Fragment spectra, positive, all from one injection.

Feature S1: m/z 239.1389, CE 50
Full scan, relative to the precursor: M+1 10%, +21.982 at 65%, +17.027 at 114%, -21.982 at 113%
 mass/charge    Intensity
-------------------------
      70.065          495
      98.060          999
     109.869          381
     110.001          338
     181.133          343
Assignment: Best ion formula, uncertain: C12H19N2O3+. Estimated probability 0.83. Elutes at 274 s.

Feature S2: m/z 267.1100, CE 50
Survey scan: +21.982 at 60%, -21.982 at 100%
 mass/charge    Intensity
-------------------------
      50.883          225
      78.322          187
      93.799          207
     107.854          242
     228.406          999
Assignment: Best ion formula, uncertain: C11H20KN2O3+. This ion alone may not settle the call. Some main peaks are unassigned, so the spectrum may be mixed. Elutes at 259 s.

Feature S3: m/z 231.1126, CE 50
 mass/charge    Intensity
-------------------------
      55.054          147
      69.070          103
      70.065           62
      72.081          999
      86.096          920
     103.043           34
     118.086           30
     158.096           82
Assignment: Likely Tetrahydroharman-3-carboxylic acid, CC1NC(C(=O)O)Cc2c1[nH]c1ccccc21 (C13H14N2O2, [M+H]+). Estimated probability 0.82. The spectrum may be mixed. Elutes at 273 s.
Chance of each structure for C13H14N2O2 [M+H]+: 82% Tetrahydroharman-3-carboxylic acid, CC1NC(C(=O)O)Cc2c1[nH]c1ccccc21 | 18% something else

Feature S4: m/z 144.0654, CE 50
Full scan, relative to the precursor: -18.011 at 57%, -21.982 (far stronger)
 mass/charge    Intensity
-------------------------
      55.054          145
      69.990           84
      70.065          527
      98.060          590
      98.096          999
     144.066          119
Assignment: C6H10NO3+; most likely C6H9NO3 as [M+H]+. No structure assigned. Estimated probability 0.90. Elutes at 274 s.
Chance of each structure for C6H9NO3 [M+H]+: 7% O=C1CCCC(C(=O)O)N1 | 4% [(2R)-1-methyl-5-oxopyrrolidin-2-yl] formate, CN1C(=O)CCC1OC=O | 3% 4-methyl-5-oxopyrrolidine-2-carboxylic acid, CC1CC(C(=O)O)NC1=O | 3% 1-formylpyrrolidine-2-carboxylic acid, O=CN1CCCC1C(=O)O | 83% something else

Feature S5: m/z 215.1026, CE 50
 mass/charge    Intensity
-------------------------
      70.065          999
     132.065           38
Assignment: C9H15N2O4+; most likely C9H14N2O4 as [M+H]+. No structure assigned. Estimated probability 0.88. The spectrum may be mixed. Elutes at 282 s.

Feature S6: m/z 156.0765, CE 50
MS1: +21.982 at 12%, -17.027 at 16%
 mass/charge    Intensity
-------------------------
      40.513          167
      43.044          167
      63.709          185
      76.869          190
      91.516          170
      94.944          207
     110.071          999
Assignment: C6H10N3O2+; most likely C6H9N3O2 as [M+H]+. No structure assigned. Some main peaks are unassigned, so the spectrum may be mixed. Elutes at 271 s.

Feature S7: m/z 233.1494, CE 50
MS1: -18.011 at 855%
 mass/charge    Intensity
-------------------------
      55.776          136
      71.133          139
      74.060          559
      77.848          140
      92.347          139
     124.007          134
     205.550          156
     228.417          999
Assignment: Ion formula C10H21N2O4+; adduct and structure open. This scan alone may not settle the call. Some main peaks are unassigned, so the spectrum may be mixed. Elutes at 255 s.

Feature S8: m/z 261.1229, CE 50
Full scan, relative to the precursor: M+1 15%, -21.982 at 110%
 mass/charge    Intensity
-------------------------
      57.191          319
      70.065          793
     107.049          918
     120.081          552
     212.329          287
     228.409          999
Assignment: Ion formula C14H17N2O3+; adduct and structure open. Estimated probability 0.98. Elutes at 258 s.

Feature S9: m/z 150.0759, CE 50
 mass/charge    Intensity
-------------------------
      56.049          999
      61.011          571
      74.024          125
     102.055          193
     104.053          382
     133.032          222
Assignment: C5H12NO4+; most likely C5H11NO4 as [M+H]+. No structure assigned. Likely class: Carboxylic acids and derivatives. Estimated probability 0.89. The spectrum may be mixed. Elutes at 287 s.

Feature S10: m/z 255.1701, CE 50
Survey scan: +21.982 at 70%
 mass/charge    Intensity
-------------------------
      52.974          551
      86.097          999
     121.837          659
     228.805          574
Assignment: Best ion formula, uncertain: C13H23N2O3+. This scan alone may not settle the call. Some main peaks are unassigned, so the spectrum may be mixed. Elutes at 273 s.

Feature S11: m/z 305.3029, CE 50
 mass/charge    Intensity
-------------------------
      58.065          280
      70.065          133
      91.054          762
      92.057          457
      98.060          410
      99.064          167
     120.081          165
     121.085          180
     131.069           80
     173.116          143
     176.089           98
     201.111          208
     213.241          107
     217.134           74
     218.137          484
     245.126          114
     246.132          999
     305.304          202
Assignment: Ion formula C21H38N+; adduct and structure open. The selected precursor is its M+1 isotope peak. The spectrum may be mixed. Elutes at 291 s.

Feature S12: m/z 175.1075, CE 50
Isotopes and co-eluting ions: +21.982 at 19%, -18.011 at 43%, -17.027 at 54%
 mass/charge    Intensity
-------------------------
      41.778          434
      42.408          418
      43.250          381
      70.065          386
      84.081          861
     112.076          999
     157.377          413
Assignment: Ion formula C7H15N2O3+; adduct and structure open. Likely class: Carboxylic acids and derivatives. Estimated probability 0.99. Elutes at 296 s.
Chance of each structure for C7H14N2O3 [M+H]+: 14% N-epsilon-Formyl-L-lysine, NC(CCCCNC=O)C(=O)O | 86% something else

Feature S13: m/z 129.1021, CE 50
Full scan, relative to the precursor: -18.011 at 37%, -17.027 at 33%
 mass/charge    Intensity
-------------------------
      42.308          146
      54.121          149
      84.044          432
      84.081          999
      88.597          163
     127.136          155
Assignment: Ion formula C6H13N2O+; adduct and structure open. Likely class: Carboxylic acids and derivatives. May be an in-source fragment. Estimated probability 1.00. Elutes at 281 s.

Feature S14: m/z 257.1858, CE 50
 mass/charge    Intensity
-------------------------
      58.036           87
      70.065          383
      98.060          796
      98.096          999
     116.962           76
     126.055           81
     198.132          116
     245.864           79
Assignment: Best ion formula, uncertain: C13H25N2O3+. Estimated probability 0.83. The spectrum may be mixed. Elutes at 295 s.

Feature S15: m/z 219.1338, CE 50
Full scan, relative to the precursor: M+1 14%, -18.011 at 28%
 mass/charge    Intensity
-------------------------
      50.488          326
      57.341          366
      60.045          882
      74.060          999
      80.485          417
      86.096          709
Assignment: Ion formula C9H19N2O4+; adduct and structure open. Likely class: Carboxylic acids and derivatives. Estimated probability 0.99. Elutes at 305 s.
Chance of each structure for C9H18N2O4 [M+H]+: 30% Serylleucine, CC(C)CC(NC(=O)C(N)CO)C(=O)O | 70% something else

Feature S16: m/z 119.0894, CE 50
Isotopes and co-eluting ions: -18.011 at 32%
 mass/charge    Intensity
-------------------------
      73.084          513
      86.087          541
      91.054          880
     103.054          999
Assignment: Best ion formula, uncertain: C5H12NO2+. The selected precursor is its M+1 isotope peak. Elutes at 286 s.

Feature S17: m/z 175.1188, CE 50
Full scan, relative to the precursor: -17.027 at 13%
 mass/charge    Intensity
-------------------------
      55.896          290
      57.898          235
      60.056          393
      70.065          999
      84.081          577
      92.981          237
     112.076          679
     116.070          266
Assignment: Likely Arginine, NC(N)=NCCCC(N)C(=O)O (C6H14N4O2, [M+H]+). Likely class: Carboxylic acids and derivatives. Estimated probability 0.72. Elutes at 302 s.
Chance of each structure for C6H14N4O2 [M+H]+: 72% Arginine, NC(N)=NCCCC(N)C(=O)O | 28% something else

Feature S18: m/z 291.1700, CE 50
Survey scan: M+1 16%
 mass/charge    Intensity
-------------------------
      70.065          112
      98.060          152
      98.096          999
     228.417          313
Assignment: Tentatively ethyl piperidinoacetylaminobenzoate, CCOC(=O)c1ccc(NC(=O)CN2CCCCC2)cc1 or a related isomer (C16H22N2O3, [M+H]+). Likely class: Benzene and substituted derivatives. Estimated probability 0.52. Elutes at 280 s.
Chance of each structure for C16H22N2O3 [M+H]+: 38% ethyl piperidinoacetylaminobenzoate, CCOC(=O)c1ccc(NC(=O)CN2CCCCC2)cc1 | 5% CN1CCCCC1C(=O)NC(Cc1ccccc1)C(=O)O | 57% something else

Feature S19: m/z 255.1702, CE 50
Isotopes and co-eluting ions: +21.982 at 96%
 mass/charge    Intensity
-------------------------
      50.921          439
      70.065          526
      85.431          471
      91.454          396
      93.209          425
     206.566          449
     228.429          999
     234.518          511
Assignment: Best ion formula, uncertain: C13H23N2O3+. This scan alone may not settle the call. Some main peaks are unassigned, so the spectrum may be mixed. Elutes at 254 s.

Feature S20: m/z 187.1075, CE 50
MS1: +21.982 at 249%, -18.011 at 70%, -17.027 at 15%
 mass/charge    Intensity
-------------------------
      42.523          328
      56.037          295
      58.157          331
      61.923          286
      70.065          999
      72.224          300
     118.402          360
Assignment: C8H15N2O3+; most likely C8H14N2O3 as [M+H]+. No structure assigned. Some main peaks are unassigned, so the spectrum may be mixed. Elutes at 271 s.

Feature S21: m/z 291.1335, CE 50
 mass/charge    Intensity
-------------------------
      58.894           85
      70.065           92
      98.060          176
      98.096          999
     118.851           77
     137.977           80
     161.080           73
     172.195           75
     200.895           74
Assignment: C15H19N2O4+; most likely C15H18N2O4 as [M+H]+. No structure assigned. Estimated probability 0.86. The spectrum may be mixed. Elutes at 275 s.

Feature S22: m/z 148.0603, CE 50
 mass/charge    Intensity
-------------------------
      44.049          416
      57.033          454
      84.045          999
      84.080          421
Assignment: C5H10NO4+; most likely C5H9NO4 as [M+H]+. No structure assigned. Estimated probability 0.78. The spectrum may be mixed. Elutes at 271 s.

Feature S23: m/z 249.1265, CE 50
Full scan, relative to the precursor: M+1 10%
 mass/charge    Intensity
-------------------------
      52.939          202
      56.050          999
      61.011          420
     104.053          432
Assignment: C10H21N2O3S+; most likely C10H20N2O3S as [M+H]+. No structure assigned. Likely class: Carboxylic acids and derivatives. Estimated probability 0.86. Elutes at 278 s.
Chance of each structure for C10H20N2O3S [M+H]+: 9% COC(=O)C(CCSC)NC(=O)NC(C)C | 6% met-val, CSCCC(N)C(=O)NC(C(=O)O)C(C)C | 4% CCCNC(=O)NC(CCSC)C(=O)OC | 81% something else

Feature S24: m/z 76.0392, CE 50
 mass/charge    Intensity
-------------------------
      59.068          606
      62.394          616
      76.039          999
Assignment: Best ion formula, uncertain: C2H6NO2+. This scan alone may not settle the call. Elutes at 302 s.

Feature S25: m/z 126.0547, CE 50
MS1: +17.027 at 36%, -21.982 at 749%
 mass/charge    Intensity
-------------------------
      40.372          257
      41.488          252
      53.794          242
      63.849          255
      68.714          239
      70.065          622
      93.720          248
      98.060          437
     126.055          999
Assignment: Ion formula C6H8NO2+; adduct and structure open. Elutes at 265 s.

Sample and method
Species: Escherichia coli
Mass spectrometer: Thermo Orbitrap Exploris 240
Sample metadata: material: culture supernatant; dose: 4x MIC; strain: clinical isolate; time: 4 h
Project: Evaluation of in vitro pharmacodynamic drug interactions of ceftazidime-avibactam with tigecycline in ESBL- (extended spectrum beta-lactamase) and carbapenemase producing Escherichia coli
